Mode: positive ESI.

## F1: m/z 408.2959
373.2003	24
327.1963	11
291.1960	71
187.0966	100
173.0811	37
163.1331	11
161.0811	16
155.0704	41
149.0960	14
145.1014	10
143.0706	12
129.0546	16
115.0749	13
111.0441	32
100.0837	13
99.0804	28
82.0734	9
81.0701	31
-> C20H42NO7+; most likely C20H38O7 as [M+NH4]+. No structure assigned. This scan alone may not settle the call. Observed at 8.6 min.
Peak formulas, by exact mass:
- 291.1960: C18H27O3+
- 187.0966: C9H15O4+
- 173.0811: C8H13O4+
- 163.1331: C8H19O3+
- 161.0811: C7H13O4+
- 155.0704: C8H11O3+
- 149.0960: C10H13O+
- 145.1014: C11H13+
- 143.0706: C7H11O3+
- 115.0749: C6H11O2+
- 111.0441: C6H7O2+
- 99.0804: C6H11O+
- 81.0701: C6H9+

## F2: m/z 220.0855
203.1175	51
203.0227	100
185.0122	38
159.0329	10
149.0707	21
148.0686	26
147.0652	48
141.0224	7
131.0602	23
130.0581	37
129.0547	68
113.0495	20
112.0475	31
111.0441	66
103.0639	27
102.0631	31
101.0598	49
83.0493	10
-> By mass alone: 149.0707 C8H9N2O+, 131.0602 C8H7N2+, 111.0441 C6H7O2+, 101.0598 C5H9O2+, 83.0493 C5H7O+. Observed at 6.2 min.

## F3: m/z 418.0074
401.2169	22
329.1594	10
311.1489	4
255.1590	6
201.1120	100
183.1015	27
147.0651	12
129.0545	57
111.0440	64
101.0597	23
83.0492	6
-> By mass alone: 147.0651 C6H11O4+, 111.0440 C6H7O2+, 101.0597 C5H9O2+, 83.0492 C5H7O+. Observed at 9.6 min.

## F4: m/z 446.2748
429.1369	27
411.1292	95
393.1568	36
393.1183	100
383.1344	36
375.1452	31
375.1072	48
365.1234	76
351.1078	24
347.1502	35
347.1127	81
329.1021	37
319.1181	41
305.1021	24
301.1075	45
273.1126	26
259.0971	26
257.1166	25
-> Tentative composition C22H40NO8+. This scan alone may not settle the call. Much of the strong signal is not assigned to this ion. Observed at 3.3 min.

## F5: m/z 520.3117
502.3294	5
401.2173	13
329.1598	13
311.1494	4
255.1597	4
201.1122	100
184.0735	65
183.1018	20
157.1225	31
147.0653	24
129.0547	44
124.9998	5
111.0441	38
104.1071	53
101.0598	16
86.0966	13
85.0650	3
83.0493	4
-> By mass alone: 157.1225 C9H17O2+, 147.0653 C6H11O4+, 111.0441 C6H7O2+, 104.1071 C5H14NO+, 101.0598 C5H9O2+, 86.0966 C5H12N+. Often a marker: 104.1071 (choline); isomers are possible. Observed at 10.1 min.

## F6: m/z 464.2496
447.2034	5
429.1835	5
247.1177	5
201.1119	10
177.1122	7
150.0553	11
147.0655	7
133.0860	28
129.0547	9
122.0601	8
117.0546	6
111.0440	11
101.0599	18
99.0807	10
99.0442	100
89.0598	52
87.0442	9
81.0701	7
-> Tentative composition C21H38NO10+. Observed at 7.2 min.
Peak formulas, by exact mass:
- 247.1177: C11H19O6+
- 201.1119: C10H17O4+
- 177.1122: C8H17O4+
- 150.0553: C8H8NO2+
- 147.0655: C6H11O4+
- 133.0860: C6H13O3+
- 122.0601: C7H8NO+
- 117.0546: C5H9O3+
- 111.0440: C6H7O2+
- 101.0599: C5H9O2+
- 99.0807: C6H11O+
- 99.0442: C5H7O2+
- 89.0598: C4H9O2+
- 87.0442: C4H7O2+
- 81.0701: C6H9+

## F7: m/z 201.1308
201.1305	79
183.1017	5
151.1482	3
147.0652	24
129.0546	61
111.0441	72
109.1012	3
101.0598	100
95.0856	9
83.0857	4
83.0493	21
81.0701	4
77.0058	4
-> Composition C11H21OS+; not identified further. This scan alone may not settle the call. Much of the strong signal is not assigned to this ion. Observed at 7.2 min.

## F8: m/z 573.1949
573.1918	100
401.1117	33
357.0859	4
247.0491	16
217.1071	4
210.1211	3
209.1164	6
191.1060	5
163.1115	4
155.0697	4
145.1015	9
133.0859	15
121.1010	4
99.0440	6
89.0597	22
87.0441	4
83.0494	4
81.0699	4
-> C24H38KO13+; most likely C24H38O13 as [M+K]+. No structure assigned. Another ion of the same compound would help confirm this. Observed at 7.4 min.
Peak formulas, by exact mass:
- 573.1918: C24H38KO13+ (precursor)
- 217.1071: C10H17O5+
- 209.1164: C12H17O3+
- 191.1060: C12H15O2+
- 163.1115: C11H15O+
- 155.0697: C8H11O3+
- 145.1015: C11H13+
- 133.0859: C6H13O3+
- 121.1010: C9H13+
- 99.0440: C5H7O2+
- 89.0597: C4H9O2+
- 87.0441: C4H7O2+
- 83.0494: C5H7O+
- 81.0699: C6H9+

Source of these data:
Source given for the study: environmental samples
MS platform: Q Exactive
Study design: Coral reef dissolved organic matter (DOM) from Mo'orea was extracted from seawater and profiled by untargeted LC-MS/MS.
Material: seawater DOM (PPL extract)
Method: Q Exactive LC-MS/MS, PPL extract
Setting: coral reef, Mo'orea
Title: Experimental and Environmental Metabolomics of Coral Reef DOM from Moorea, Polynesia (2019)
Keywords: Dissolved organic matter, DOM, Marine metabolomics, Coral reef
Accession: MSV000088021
